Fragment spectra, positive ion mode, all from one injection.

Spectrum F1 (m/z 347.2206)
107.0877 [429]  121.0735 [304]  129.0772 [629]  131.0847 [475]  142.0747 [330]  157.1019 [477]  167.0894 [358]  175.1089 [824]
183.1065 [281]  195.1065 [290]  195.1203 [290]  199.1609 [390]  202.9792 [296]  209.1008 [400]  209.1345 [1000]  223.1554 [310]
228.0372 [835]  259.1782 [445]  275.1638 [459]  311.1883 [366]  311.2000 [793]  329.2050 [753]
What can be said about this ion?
Precursor loses 2 H2O to 311.2000. Low-mass fragments fit 157.1019 C12H13+. Eluted at 235 s.

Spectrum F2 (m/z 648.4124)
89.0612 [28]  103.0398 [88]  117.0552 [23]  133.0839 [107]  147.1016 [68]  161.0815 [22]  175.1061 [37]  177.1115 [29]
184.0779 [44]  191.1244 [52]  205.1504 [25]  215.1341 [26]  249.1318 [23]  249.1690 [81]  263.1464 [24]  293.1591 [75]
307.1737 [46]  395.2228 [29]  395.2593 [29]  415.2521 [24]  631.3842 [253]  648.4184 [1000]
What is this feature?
Low-mass fragments fit 117.0552 C5H9O3+, 103.0398 C4H7O3+, 89.0612 C4H9O2+. Eluted at 235 s.

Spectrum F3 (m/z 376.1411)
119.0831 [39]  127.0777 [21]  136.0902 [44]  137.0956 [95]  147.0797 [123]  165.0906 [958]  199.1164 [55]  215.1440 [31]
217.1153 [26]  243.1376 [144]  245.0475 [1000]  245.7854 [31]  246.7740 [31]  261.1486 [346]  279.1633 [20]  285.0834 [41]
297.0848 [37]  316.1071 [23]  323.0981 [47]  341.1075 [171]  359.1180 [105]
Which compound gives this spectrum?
Tentatively Cc1c(C)c2c(c(C)c1OS(=O)(=O)O)CCC(C)(CCC(=O)O)O2 (C16H22O7S, [M+NH4]+). Eluted at 236 s.
Annotated peaks: 137.0956 C9H13O+; 147.0797 C10H11O+; 165.0906 C10H13O2+; 199.1164 C11H19OS+; 245.0475 C10H13O5S+; 323.0981 C16H19O5S+; 341.1075 C16H21O6S+; 359.1180 C16H23O7S+
Possible structures for C16H22O7S [M+NH4]+ (probability): Cc1c(C)c2c(c(C)c1OS(=O)(=O)O)CCC(C)(CCC(=O)O)O2 (0.53); Cc1c(C)c(OS(=O)(=O)O)c(C)c(CCC2(C)CCC(=O)O2)c1O (0.14); other (0.33)

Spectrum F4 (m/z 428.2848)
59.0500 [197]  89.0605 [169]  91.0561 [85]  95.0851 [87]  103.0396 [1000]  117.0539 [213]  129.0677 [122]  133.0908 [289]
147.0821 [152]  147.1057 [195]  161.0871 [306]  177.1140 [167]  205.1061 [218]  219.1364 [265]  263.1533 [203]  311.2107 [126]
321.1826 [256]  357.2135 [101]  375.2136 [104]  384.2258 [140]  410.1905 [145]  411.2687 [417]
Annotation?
Low-mass fragments fit 117.0539 C5H9O3+, 103.0396 C4H7O3+, 89.0605 C4H9O2+, 59.0500 C3H7O+. Often a marker: 89.0605 (polyethylene glycol unit); isomers are possible. Eluted at 236 s.

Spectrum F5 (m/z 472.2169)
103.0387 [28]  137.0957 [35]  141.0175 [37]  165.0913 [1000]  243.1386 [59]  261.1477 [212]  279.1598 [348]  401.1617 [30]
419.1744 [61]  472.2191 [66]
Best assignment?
[M+NH4]+ of C22H30O10; probably alpha-CEHC glucuronide, Cc1c(C)c2c(c(C)c1OC1OC(C(=O)O)C(O)C(O)C1O)CCC(C)(CCC(=O)O)O2 or a near isomer. Likely class: Organooxygen compounds. Eluted at 236 s.
Annotated peaks: 165.0913 C10H13O2+; 243.1386 C16H19O2+; 261.1477 C16H21O3+; 279.1598 C16H23O4+; 419.1744 C22H27O8+; 472.2191 C22H34NO10+ (precursor)
Possible structures for C22H30O10 [M+NH4]+ (probability): alpha-CEHC glucuronide, Cc1c(C)c2c(c(C)c1OC1OC(C(=O)O)C(O)C(O)C1O)CCC(C)(CCC(=O)O)O2 (0.35); other (0.65)

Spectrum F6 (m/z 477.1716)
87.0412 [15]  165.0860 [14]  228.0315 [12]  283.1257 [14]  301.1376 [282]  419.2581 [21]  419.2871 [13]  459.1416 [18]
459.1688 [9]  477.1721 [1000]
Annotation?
Composition C22H30NaO10+; not identified further. Another ion of the same compound would help confirm this. Eluted at 236 s.

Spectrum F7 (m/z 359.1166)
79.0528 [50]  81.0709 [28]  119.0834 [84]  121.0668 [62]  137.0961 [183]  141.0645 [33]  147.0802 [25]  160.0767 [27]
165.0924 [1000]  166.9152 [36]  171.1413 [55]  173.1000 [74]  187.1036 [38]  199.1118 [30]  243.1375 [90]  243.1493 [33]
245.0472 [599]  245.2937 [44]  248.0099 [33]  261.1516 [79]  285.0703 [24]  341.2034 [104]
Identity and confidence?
Tentatively Cc1c(C)c2c(c(C)c1OS(=O)(=O)O)CCC(C)(CCC(=O)O)O2 (C16H22O7S, [M+H]+). Eluted at 237 s.
Annotated peaks: 137.0961 C9H13O+; 165.0924 C10H13O2+; 173.1000 C9H17OS+; 261.1516 C16H21O3+
Possible structures for C16H22O7S [M+H]+ (probability): Cc1c(C)c2c(c(C)c1OS(=O)(=O)O)CCC(C)(CCC(=O)O)O2 (0.58); Cc1c(C)c(OS(=O)(=O)O)c(C)c(CCC2(C)CCC(=O)O2)c1O (0.08); other (0.34)

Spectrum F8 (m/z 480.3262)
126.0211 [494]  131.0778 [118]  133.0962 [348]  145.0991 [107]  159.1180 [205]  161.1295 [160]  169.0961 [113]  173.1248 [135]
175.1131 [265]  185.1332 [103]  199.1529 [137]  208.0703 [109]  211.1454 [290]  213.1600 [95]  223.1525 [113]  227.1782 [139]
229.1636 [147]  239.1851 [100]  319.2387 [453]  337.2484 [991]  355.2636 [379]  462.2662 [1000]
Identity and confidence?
Low-mass fragments fit 159.1180 C12H15+. Eluted at 238 s.

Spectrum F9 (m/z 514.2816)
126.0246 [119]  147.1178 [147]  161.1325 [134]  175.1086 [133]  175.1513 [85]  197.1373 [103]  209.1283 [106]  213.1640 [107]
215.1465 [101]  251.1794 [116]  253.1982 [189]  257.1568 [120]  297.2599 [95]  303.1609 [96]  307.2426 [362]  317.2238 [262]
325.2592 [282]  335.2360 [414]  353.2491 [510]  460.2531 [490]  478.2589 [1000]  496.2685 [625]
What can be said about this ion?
Likely formula C26H43NO7S ([M+H]+, ion C26H44NO7S+). Likely class: Steroids and steroid derivatives. Eluted at 238 s.
Annotated peaks: 147.1178 C11H15+; 161.1325 C12H17+; 175.1513 C10H23S+; 197.1373 C12H21S+; 213.1640 C16H21+; 215.1465 C12H23OS+; 251.1794 C19H23+; 303.1609 C18H23O4+; 307.2426 C23H31+; 325.2592 C20H37OS+; 335.2360 C24H31O+; 353.2491 C24H33O2+; 460.2531 C26H38NO4S+
Possible structures for C26H43NO7S [M+H]+ (probability): CC(=CCC(=O)NCCS(=O)(=O)O)C1CCC2C3C(O)C(O)C4CC(O)CCC4(C)C3CCC12C (in silico) (0.12); other (0.88)

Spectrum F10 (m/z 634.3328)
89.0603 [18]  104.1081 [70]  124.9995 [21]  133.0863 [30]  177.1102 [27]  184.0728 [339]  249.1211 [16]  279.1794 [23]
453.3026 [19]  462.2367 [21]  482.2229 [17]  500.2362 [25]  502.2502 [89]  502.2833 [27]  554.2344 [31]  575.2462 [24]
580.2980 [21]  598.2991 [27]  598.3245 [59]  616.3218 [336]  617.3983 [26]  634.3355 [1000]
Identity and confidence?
Likely formula C30H52NO11P ([M+H]+, ion C30H53NO11P+). Eluted at 238 s.
Annotated peaks: 89.0603 C4H9O2+; 104.1081 C5H14NO+; 124.9995 C2H6O4P+; 133.0863 C6H13O3+; 184.0728 C5H15NO4P+; 279.1794 C13H27O6+; 616.3218 C30H51NO10P+; 634.3355 C30H53NO11P+ (precursor)
Possible structures for C30H52NO11P [M+H]+ (probability): CCCCCC(O)C=CC1C(O)CC(=O)C1CC=CCCCC(=O)OCC(COP(=O)([O-])OCC[N+](C)(C)C)OC(C)=O (0.04); CCCCCC(O)C=CC1C(O)CC(=O)C1CC=CCCCC(=O)OC(COC(C)=O)COP(=O)([O-])OCC[N+](C)(C)C (0.03); other (0.93)

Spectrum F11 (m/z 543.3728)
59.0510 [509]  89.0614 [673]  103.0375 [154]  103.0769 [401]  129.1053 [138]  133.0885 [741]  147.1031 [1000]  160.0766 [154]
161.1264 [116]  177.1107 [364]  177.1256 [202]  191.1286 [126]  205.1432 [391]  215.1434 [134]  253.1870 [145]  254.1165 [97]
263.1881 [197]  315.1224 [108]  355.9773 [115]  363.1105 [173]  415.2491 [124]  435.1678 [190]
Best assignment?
Best ion formula, uncertain: C26H55O11+. Eluted at 243 s.

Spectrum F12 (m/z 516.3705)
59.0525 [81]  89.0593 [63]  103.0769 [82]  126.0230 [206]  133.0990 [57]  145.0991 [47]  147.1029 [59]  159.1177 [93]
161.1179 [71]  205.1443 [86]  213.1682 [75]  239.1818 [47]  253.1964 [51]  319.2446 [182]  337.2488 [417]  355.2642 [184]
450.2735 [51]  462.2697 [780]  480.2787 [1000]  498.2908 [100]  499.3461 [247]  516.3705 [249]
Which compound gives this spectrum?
Precursor loses NH3 to 499.3461. Low-mass fragments fit 159.1177 C12H15+, 103.0769 C5H11O2+, 89.0593 C4H9O2+. Eluted at 244 s.

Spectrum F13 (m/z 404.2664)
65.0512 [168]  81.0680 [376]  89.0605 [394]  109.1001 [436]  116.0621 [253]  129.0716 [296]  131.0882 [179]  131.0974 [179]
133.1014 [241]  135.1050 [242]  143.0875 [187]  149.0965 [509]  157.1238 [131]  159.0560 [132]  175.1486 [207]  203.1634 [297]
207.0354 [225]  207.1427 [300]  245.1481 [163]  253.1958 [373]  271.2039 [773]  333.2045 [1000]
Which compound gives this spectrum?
Low-mass fragments fit 157.1238 C9H17O2+, 129.0716 C10H9+, 89.0605 C4H9O2+. Often a marker: 89.0605 (polyethylene glycol unit); isomers are possible. Eluted at 245 s.

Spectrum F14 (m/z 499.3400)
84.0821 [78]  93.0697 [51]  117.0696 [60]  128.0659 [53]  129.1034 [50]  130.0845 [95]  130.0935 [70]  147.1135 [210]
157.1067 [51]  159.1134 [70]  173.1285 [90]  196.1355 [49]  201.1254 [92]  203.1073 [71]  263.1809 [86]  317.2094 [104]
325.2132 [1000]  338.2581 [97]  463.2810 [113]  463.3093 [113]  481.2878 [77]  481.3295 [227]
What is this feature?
Composition C31H47O5+; not identified further. Eluted at 247 s.

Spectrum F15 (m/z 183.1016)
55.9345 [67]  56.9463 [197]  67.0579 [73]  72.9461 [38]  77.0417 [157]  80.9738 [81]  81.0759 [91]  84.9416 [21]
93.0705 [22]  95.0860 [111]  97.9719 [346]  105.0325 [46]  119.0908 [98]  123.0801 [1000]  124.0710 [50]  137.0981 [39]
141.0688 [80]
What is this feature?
Likely formula C10H14O3 ([M+H]+, ion C10H15O3+). Eluted at 250 s.
Annotated peaks: 95.0860 C7H11+; 105.0325 C7H5O+; 123.0801 C8H11O+

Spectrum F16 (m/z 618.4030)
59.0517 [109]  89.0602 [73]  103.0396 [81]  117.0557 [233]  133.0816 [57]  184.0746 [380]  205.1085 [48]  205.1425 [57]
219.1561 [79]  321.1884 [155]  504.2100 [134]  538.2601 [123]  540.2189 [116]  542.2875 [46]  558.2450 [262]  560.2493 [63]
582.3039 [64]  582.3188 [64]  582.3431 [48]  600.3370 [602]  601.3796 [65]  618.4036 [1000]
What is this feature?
Precursor loses NH3 to 601.3796. Low-mass fragments fit 103.0396 C4H7O3+, 89.0602 C4H9O2+. Eluted at 251 s.

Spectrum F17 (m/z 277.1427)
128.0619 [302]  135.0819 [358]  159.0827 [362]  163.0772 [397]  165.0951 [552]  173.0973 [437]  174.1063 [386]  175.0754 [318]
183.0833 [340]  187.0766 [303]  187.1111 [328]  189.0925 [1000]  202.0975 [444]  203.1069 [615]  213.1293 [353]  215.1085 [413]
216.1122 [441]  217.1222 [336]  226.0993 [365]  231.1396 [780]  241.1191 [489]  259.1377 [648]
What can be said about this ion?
Precursor loses CH2O2 to 231.1396, C2H4O2 to 217.1222, CH2O2 + H2O to 213.1293. Low-mass fragments fit 135.0819 C9H11O+. Eluted at 253 s.

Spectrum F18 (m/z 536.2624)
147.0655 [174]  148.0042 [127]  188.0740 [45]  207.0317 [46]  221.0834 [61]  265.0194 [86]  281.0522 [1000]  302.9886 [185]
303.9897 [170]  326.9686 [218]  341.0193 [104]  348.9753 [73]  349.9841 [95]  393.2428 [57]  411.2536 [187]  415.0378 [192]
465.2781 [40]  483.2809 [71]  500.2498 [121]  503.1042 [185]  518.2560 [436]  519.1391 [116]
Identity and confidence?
Likely siloxane background ion. Eluted at 254 s.

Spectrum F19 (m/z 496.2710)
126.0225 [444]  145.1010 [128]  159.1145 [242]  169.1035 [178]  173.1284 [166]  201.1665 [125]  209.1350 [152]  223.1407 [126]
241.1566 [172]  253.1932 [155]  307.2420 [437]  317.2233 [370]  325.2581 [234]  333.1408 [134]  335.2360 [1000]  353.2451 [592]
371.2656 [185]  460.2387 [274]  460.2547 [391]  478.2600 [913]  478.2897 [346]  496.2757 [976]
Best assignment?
[M+H-H2O]+ of C26H43NO7S; a weak lead is 7-oxo-taurodeoxycholate, CC(CCC(=O)NCCS(=O)(=O)O)C1CCC2C3C(=O)CC4CC(O)CCC4(C)C3CC(O)C12C or something close to it. Likely class: Steroids and steroid derivatives. Eluted at 255 s.
Annotated peaks: 126.0225 C2H8NO3S+; 145.1010 C11H13+; 201.1665 C12H25S+; 307.2420 C23H31+; 325.2581 C20H37OS+; 335.2360 C24H31O+; 460.2547 C26H38NO4S+; 478.2600 C26H40NO5S+; 496.2757 C26H42NO6S+ (precursor)
Possible structures (probability): 7-oxo-taurodeoxycholate, CC(CCC(=O)NCCS(=O)(=O)O)C1CCC2C3C(=O)CC4CC(O)CCC4(C)C3CC(O)C12C as [M+H-H2O]+ (0.28); CC(CCC(=O)NCCS(=O)(=O)O)C1CCC2C3=CCC4CC(O)CCC4(C)C3CC(=O)C21C as [M+H]+ (in silico) (0.09); other (0.63)

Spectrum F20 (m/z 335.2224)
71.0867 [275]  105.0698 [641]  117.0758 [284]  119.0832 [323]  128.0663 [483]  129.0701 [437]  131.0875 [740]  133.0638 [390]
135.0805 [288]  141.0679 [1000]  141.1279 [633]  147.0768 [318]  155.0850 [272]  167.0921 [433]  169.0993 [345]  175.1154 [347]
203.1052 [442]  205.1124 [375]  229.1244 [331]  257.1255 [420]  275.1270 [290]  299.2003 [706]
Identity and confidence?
Composition C20H31O4+; not identified further. Much of the strong signal is not assigned to this ion. Eluted at 257 s.

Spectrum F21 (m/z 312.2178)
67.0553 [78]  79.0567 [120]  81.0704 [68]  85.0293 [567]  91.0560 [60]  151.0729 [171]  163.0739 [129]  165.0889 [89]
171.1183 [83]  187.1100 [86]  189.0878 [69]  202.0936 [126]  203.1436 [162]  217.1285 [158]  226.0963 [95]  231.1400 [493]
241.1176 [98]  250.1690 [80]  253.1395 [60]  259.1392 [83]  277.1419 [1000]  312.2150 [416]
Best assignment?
Low-mass fragments fit 85.0293 C4H5O2+, 81.0704 C6H9+, 67.0553 C5H7+. Eluted at 258 s.

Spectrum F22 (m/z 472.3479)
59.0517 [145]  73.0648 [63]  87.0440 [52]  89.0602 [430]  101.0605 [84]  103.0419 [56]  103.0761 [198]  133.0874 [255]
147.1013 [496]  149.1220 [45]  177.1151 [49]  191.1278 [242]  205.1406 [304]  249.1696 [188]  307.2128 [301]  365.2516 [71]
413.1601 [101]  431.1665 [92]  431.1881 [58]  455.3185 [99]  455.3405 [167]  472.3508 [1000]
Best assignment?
Best ion formula, uncertain: C22H50NO9+. The call may need more than this one scan. Eluted at 259 s.
Annotated peaks: 73.0648 C4H9O+; 87.0440 C4H7O2+; 89.0602 C4H9O2+; 101.0605 C5H9O2+; 103.0761 C5H11O2+; 133.0874 C6H13O3+; 147.1013 C7H15O3+; 191.1278 C9H19O4+; 249.1696 C12H25O5+; 472.3508 C22H50NO9+ (precursor)
Possible structures for C22H46O9 [M+NH4]+ (probability): CCCCCCOCCOCCOCCOCCOCCOCCOCCOCCO (0.10); CCC(C)CCOCCOCCOCCOCCOCCOCCOCCOCCO (0.04); other (0.86)

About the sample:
Species: Homo sapiens
MS platform: Q-Tof Premier
Study design: Serum metabolomics of human samples analysed by LC-MS on a Q-Tof Premier.
Sample: material: serum; method: Q-Tof Premier
Title: serum metabolomics
